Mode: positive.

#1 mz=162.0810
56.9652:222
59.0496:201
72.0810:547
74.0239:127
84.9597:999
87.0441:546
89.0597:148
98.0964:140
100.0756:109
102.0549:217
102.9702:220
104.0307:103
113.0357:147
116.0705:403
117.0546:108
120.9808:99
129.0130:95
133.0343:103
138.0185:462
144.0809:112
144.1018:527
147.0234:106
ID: Fragments with one fitting formula: 100.0756 C5H10NO+, 98.0964 C6H12N+, 72.0810 C4H10N+. Retention time: 0.4 min.

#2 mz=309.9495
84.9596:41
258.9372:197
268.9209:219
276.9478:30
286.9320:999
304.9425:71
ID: Likely inorganic or metal-containing ion. (p = 0.80). Retention time: 0.2 min.

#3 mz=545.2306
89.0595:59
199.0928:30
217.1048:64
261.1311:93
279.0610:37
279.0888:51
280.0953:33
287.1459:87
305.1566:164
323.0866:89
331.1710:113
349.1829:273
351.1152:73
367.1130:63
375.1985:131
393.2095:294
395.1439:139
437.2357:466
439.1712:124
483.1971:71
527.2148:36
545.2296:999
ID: Best ion formula, uncertain: C23H34N6NaO8+. This ion alone may not settle the call. (p = 0.54). Retention time: 2.2 min.

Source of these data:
Sample origin: Homo sapiens
Instrument: Q Exactive
Study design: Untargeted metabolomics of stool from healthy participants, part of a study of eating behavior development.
Material: stool
Method: C18 RP-UHPLC, Q Exactive, positive mode
Clinical group: healthy
Extract: ethanol-water (9:1)
Dataset: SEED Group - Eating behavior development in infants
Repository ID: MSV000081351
